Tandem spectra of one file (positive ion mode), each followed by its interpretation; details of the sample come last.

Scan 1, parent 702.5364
[702.5416,22.7]
[504.3097,20.8]
[503.3066,51.6]
[425.2890,11.9]
[425.2108,8.4]
[221.1366,11.0] = C10H21O5+
[178.1157,5.7]
[177.1105,54.1] = C8H17O4+
[175.0954,5.5] = C8H15O4+
[134.0895,10.1]
[133.0843,100.0] = C6H13O3+
[131.0691,5.5] = C6H11O3+
[89.0588,29.3] = C4H9O2+
[87.0453,6.4]
ID: Ion formula probably C35H76NO12+. (p = 0.63). Observed at 453 s.
Ranked candidates for C35H72O12 [M+NH4]+: CCCCCCCCCCCCCOCCOCCOCCOCCOCCOCCOCCOCCOCCOCCOCCO (0.26); CCCCCCCCCCCC(C)OCCOCCOCCOCCOCCOCCOCCOCCOCCOCCOCCO (in silico) (0.04); other (0.70)

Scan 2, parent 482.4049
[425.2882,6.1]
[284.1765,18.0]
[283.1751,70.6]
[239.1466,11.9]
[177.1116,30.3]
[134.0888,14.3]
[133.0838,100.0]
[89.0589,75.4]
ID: The ion is C25H56NO7+. A better scan would help confirm this. Observed at 460 s.

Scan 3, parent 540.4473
[498.2730,19.3]
[497.2789,79.0]
[442.2214,12.0]
[328.2052,11.7]
[327.1972,95.3] = C14H31O8+
[222.1380,12.0]
[177.1109,61.4]
[133.0842,100.0]
[131.0709,10.6]
[89.0590,70.3]
ID: Tentatively CCCCCCCCCCCCCCOCCOCCOCCOCCOCCOCCOCCO or a related isomer (C28H58O8, [M+NH4]+). (p = 0.57). Observed at 481 s.
Ranked candidates for C28H58O8 [M+NH4]+: CCCCCCCCCCCCCCOCCOCCOCCOCCOCCOCCOCCO (0.57); other (0.43)

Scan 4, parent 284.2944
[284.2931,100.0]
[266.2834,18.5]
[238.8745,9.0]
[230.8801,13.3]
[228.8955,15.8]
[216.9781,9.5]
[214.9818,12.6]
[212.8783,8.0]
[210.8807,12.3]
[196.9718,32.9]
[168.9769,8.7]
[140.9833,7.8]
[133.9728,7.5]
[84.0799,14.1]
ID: Ion C18H38NO+, likely [M+H]+ of C18H37NO; structure open. Observed at 557 s.

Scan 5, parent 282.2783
[282.2774,71.5] = C18H36NO+ (precursor)
[240.2669,52.9] = C16H34N+ loss of C2H2O
[149.1315,52.5] = C11H17+
[135.1149,80.8] = C10H15+
[121.0998,77.5] = C9H13+
[114.0900,51.9] = C6H12NO+
[111.0790,48.1] = C7H11O+
[109.1002,48.7] = C8H13+
[107.0841,66.8] = C8H11+
[100.0748,78.5] = C5H10NO+
[97.0996,72.2] = C7H13+
[97.0634,63.9] = C6H9O+
[95.0846,67.9] = C7H11+
[83.0846,100.0] = C6H11+
ID: Tentatively the lipid FA 18:1 amide (C18H35NO, [M+H]+). (p = 0.51). Observed at 479 s.

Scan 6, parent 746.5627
[746.5614,31.4] = C37H80NO13+ (precursor)
[548.3367,13.7]
[547.3320,47.9]
[459.2771,3.6]
[353.2173,3.5]
[309.1899,5.8] = C14H29O7+
[221.1372,10.9] = C10H21O5+
[219.1206,3.6]
[178.1159,5.4]
[177.1109,51.1] = C8H17O4+
[175.0952,3.7]
[134.0870,7.5]
[133.0850,100.0] = C6H13O3+
[89.0586,38.5] = C4H9O2+
ID: Ion formula probably C37H80NO13+. Class: Organooxygen compounds. (p = 0.66). Observed at 453 s.
Ranked candidates for C37H76O13 [M+NH4]+: CCCCCCCCCCCCCOCCOCCOCCOCCOCCOCCOCCOCCOCCOCCOCCOCCO (0.16); CCCCCCCCCCCC(C)OCCOCCOCCOCCOCCOCCOCCOCCOCCOCCOCCOCCO (in silico) (0.06); other (0.78)

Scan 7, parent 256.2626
[256.2624,100.0] = C16H34NO+ (precursor)
[214.2147,2.0] = C13H28NO+ loss of C3H6
[200.1996,2.0] = C12H26NO+ loss of C4H8
[172.1662,2.7]
[158.1539,1.3]
[144.1354,2.2]
[130.1227,1.6] = C7H16NO+
[116.1077,3.9]
[102.0908,7.2] = C5H12NO+
[97.1012,1.2] = C7H13+
[88.0751,11.5] = C4H10NO+
[74.0614,1.2]
ID: [M+H]+ of C16H33NO; probably amylamine-C11:0, CCCCCCCCCCC(=O)NCCCCC or a near isomer. Class: Fatty Acyls. (p = 0.74). Observed at 469 s.

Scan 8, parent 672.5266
[672.5266,16.2] = C34H74NO11+ (precursor)
[461.2808,5.4]
[460.2795,16.5]
[459.2801,56.4]
[415.2486,8.0] = C18H39O10+
[327.1991,5.4] = C14H31O8+
[283.1772,5.3]
[221.1387,11.9] = C13H19NO2+•
[178.1173,5.3]
[177.1119,42.9] = C8H17O4+
[175.0981,9.9]
[134.0896,8.2]
[133.0843,100.0] = C6H13O3+
[89.0591,36.6] = C4H9O2+
ID: Ion C34H74NO11+, likely [M+NH4]+ of C34H70O11; structure open. Class: Organooxygen compounds. (p = 0.90). Observed at 476 s.
Ranked candidates for C34H70O11 [M+NH4]+: CCCCCCCCCCCCCCOCCOCCOCCOCCOCCOCCOCCOCCOCCOCCO (0.28); CCCCCCCCCCCCC(C)OCCOCCOCCOCCOCCOCCOCCOCCOCCOCCO (in silico) (0.05); other (0.67)

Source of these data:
Species: Mus musculus
Instrument: impact
Preparation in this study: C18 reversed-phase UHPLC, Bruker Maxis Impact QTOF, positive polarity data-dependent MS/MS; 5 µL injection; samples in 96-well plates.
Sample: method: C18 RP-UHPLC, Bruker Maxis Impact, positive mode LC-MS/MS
Keywords: GNPS, Metabolomics, mus musculus
MassIVE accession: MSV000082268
